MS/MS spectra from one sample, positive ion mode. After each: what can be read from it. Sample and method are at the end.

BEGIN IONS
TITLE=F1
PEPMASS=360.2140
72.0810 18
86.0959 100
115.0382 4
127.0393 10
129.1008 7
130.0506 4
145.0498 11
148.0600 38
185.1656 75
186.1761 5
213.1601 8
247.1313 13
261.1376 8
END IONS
[M+H]+ of C16H29N3O6; a weak lead is Ile-Val-Glu, CCC(C)C(N)C(=O)NC(C(=O)NC(CCC(=O)O)C(=O)O)C(C)C or something close to it. Likely class: Polypeptides. Confidence 0.51. Retention time: 0.8 min.
Possible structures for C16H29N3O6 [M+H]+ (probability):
Leu-Val-Glu, CC(C)CC(N)C(=O)NC(C(=O)NC(CCC(=O)O)C(=O)O)C(C)C 0.18
Ile-Val-Glu, CCC(C)C(N)C(=O)NC(C(=O)NC(CCC(=O)O)C(=O)O)C(C)C 0.09
Val-Leu-Glu, CC(C)CC(NC(=O)C(N)C(C)C)C(=O)NC(CCC(=O)O)C(=O)O 0.04
something else 0.69
Peak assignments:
72.0810 C4H10N+
86.0959 C5H12N+
115.0382 C5H7O3+
127.0393 C6H7O3+
130.0506 C5H8NO3+
145.0498 C6H9O4+
148.0600 C5H10NO4+
185.1656 C10H21N2O+
213.1601 C11H21N2O2+
247.1313 C13H17N3O2+•

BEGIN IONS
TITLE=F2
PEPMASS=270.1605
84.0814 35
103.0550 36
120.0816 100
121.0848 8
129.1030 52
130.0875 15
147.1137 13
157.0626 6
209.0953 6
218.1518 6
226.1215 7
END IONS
By mass alone: 120.0816 C8H10N+, 103.0550 C8H7+, 84.0814 C5H10N+. Possible markers: 120.0816 (phenylalanine immonium), 84.0814 (lysine or pipecolate immonium). Retention time: 2.1 min.

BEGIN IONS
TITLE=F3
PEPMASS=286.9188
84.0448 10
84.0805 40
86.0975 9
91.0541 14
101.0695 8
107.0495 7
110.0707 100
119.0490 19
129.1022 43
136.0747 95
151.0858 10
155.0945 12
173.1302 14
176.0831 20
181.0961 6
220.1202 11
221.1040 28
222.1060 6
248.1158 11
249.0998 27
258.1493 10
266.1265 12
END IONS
By mass alone: 84.0805 C5H10N+, 84.0448 C4H6NO+. Possible markers: 84.0805 (lysine or pipecolate immonium). Retention time: 0.8 min.

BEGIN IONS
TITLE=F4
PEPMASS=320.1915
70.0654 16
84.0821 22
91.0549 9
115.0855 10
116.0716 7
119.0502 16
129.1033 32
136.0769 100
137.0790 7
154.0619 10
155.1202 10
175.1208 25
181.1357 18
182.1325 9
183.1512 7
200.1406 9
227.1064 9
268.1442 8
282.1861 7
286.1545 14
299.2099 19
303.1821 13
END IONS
By mass alone: 91.0549 C7H7+, 70.0654 C4H8N+. Possible markers: 70.0654 (proline immonium). Retention time: 2.0 min.

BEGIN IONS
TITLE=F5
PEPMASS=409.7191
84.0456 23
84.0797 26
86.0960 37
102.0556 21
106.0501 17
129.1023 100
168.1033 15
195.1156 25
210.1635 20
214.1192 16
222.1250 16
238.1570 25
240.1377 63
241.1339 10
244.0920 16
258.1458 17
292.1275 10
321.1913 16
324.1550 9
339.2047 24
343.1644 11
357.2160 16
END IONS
By mass alone: 106.0501 C3H8NO3+, 102.0556 C4H8NO2+, 86.0960 C5H12N+. Possible markers: 86.0960 (leucine or isoleucine immonium). Retention time: 1.5 min.

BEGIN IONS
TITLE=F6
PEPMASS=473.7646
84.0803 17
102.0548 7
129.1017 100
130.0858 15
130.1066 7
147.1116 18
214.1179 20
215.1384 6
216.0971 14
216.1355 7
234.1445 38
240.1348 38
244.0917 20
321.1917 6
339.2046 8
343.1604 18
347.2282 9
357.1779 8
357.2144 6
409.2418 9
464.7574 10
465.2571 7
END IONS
By mass alone: 102.0548 C4H8NO2+, 84.0803 C5H10N+. Possible markers: 84.0803 (lysine or pipecolate immonium). Retention time: 0.8 min.

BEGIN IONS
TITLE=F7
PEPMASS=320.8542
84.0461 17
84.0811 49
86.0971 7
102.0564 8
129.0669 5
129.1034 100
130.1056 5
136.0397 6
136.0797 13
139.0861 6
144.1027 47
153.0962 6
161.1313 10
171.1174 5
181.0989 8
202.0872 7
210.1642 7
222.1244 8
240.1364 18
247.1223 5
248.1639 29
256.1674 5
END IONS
By mass alone: 86.0971 C5H12N+, 84.0811 C5H10N+. Possible markers: 84.0811 (lysine or pipecolate immonium). Retention time: 1.9 min.

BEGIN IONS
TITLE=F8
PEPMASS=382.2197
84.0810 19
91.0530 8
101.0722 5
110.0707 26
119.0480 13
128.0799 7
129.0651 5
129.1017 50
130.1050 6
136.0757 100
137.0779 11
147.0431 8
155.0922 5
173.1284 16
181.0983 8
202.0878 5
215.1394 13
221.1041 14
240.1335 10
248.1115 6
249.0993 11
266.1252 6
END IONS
By mass alone: 110.0707 C5H8N3+, 84.0810 C5H10N+. Possible markers: 110.0707 (histidine immonium), 84.0810 (lysine or pipecolate immonium). Retention time: 0.8 min.

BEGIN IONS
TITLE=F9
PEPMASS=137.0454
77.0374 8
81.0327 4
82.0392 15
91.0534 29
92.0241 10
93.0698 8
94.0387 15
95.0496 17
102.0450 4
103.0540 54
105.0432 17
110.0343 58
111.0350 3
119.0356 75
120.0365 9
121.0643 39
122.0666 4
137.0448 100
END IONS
Tentative composition C4H9O5+. Possibly formed in the source. Some main peaks are unassigned, so the spectrum may be mixed. Retention time: 0.4 min.

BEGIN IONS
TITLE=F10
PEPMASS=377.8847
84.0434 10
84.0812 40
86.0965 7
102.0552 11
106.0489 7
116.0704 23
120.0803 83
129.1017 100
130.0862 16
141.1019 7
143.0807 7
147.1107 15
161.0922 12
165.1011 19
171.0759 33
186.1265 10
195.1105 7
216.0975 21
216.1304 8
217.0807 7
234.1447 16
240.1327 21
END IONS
By mass alone: 171.0759 C7H11N2O3+, 161.0922 C6H13N2O3+, 120.0803 C8H10N+, 116.0704 C5H10NO2+, 102.0552 C4H8NO2+, 86.0965 C5H12N+, 84.0812 C5H10N+. Possible markers: 120.0803 (phenylalanine immonium), 84.0812 (lysine or pipecolate immonium). Retention time: 0.6 min.

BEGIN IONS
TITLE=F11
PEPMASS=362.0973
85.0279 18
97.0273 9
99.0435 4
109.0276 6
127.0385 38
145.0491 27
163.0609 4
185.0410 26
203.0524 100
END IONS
By mass alone: 85.0279 C4H5O2+. Retention time: 0.2 min.

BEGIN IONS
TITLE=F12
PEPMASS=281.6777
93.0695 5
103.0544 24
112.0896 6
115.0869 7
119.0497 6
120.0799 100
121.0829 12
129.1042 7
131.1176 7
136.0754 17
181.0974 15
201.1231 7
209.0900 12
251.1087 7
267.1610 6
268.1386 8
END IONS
Unknown. Retention time: 1.0 min.

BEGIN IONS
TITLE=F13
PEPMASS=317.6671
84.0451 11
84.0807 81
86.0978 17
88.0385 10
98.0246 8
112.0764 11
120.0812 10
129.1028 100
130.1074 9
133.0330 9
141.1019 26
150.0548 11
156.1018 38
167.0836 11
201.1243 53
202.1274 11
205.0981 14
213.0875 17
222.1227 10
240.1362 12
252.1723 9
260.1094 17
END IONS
By mass alone: 112.0764 C6H10NO+, 98.0246 C4H4NO2+, 88.0385 C3H6NO2+, 84.0807 C5H10N+, 84.0451 C4H6NO+. Possible markers: 84.0807 (lysine or pipecolate immonium). Retention time: 1.5 min.

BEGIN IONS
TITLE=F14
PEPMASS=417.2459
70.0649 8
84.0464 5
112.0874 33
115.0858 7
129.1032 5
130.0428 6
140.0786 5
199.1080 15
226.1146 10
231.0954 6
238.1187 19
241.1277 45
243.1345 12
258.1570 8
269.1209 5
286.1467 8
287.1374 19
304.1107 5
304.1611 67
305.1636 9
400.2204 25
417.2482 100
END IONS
[M+H]+ of C17H32N6O6; a weak lead is Arg-Glu-Ile, CCC(C)C(NC(=O)C(CCC(=O)O)NC(=O)C(N)CCCN=C(N)N)C(=O)O or something close to it. Confidence 0.51. Retention time: 0.6 min.
Possible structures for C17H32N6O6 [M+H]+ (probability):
Arg-Glu-Ile, CCC(C)C(NC(=O)C(CCC(=O)O)NC(=O)C(N)CCCN=C(N)N)C(=O)O 0.15
Arg-Glu-Leu, CC(C)CC(NC(=O)C(CCC(=O)O)NC(=O)C(N)CCCN=C(N)N)C(=O)O 0.10
something else 0.75
Peak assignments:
70.0649 C4H8N+
112.0874 C5H10N3+
115.0858 C5H11N2O+
199.1080 C9H15N2O3+
226.1146 C5H16N5O5+
238.1187 C11H16N3O3+
258.1570 C10H20N5O3+
269.1209 C6H17N6O6+
304.1611 C11H22N5O5+
400.2204 C17H30N5O6+ (loss of NH3)
417.2482 precursor

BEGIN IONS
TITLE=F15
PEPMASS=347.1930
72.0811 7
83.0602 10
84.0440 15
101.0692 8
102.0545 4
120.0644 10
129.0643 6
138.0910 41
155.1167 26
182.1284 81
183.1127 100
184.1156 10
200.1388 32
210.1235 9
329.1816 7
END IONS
[M+H]+ of C14H26N4O6; a weak lead is Gln-Val-Thr, CC(C)C(NC(=O)C(N)CCC(N)=O)C(=O)NC(C(=O)O)C(C)O or something close to it. Confidence 0.56. Retention time: 0.3 min.
Possible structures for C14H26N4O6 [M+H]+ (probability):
Gln-Val-Thr, CC(C)C(NC(=O)C(N)CCC(N)=O)C(=O)NC(C(=O)O)C(C)O 0.56
something else 0.44
Peak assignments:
72.0811 C4H10N+
83.0602 C4H7N2+
84.0440 C4H6NO+
102.0545 C4H8NO2+
138.0910 C8H12NO+
182.1284 C9H16N3O+
183.1127 C9H15N2O2+
200.1388 C9H18N3O2+
210.1235 C10H16N3O2+
329.1816 C14H25N4O5+ (loss of H2O)

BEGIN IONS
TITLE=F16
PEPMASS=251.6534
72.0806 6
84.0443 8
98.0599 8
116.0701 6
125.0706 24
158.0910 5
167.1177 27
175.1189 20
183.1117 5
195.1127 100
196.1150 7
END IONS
Unknown. Retention time: 0.4 min.

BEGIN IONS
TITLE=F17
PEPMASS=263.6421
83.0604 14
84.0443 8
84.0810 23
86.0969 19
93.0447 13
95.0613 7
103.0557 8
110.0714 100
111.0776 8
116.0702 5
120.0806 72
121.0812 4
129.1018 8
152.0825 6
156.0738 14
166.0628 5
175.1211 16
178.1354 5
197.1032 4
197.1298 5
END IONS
Not annotated. Retention time: 1.8 min.

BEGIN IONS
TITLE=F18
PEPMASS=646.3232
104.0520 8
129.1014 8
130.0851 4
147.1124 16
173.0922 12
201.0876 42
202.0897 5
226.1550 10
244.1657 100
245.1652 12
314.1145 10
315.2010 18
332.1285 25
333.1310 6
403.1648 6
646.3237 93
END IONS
Likely CSCCC(NC(=O)C(C)NC(=O)C(N)CCC(=O)O)C(=O)NC(C)C(=O)N1CCCC1C(=O)NC(CCCCN)C(=O)O or a close isomer (C27H47N7O9S, [M+H]+). Likely class: Polypeptides. Confidence 0.72. Retention time: 0.6 min.
Possible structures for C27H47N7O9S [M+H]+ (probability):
CSCCC(NC(=O)C(C)NC(=O)C(N)CCC(=O)O)C(=O)NC(C)C(=O)N1CCCC1C(=O)NC(CCCCN)C(=O)O 0.72
something else 0.28
Peak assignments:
104.0520 C4H10NS+
147.1124 C6H15N2O2+
173.0922 C7H13N2O3+
226.1550 C11H20N3O2+
244.1657 C11H22N3O3+
245.1652 C15H21N2O+
403.1648 C16H27N4O6S+
646.3237 precursor

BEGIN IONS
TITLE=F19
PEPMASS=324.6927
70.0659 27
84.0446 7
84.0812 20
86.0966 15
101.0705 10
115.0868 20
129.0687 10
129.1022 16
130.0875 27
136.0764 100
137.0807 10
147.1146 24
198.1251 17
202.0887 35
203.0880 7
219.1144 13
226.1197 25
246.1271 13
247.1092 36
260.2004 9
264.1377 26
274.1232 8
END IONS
By mass alone: 115.0868 C5H11N2O+, 101.0705 C4H9N2O+, 86.0966 C5H12N+, 84.0812 C5H10N+, 84.0446 C4H6NO+, 70.0659 C4H8N+. Possible markers: 84.0812 (lysine or pipecolate immonium), 70.0659 (proline immonium). Retention time: 1.9 min.

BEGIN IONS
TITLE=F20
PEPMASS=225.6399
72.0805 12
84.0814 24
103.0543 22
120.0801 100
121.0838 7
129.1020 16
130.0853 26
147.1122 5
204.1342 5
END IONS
Unassigned. Retention time: 0.9 min.

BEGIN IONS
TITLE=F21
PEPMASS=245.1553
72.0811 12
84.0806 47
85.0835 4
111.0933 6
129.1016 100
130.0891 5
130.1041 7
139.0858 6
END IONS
Unknown. Retention time: 0.5 min.

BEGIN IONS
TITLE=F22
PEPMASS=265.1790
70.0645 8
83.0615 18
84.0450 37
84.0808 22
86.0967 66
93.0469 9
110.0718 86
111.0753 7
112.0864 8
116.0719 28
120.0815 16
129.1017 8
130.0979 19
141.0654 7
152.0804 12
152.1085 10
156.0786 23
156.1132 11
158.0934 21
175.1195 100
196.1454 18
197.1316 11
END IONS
By mass alone: 86.0967 C5H12N+, 84.0808 C5H10N+, 70.0645 C4H8N+. Possible markers: 86.0967 (leucine or isoleucine immonium), 84.0808 (lysine or pipecolate immonium). Retention time: 1.8 min.

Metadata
Species: Mus musculus
MS platform: impact
Method: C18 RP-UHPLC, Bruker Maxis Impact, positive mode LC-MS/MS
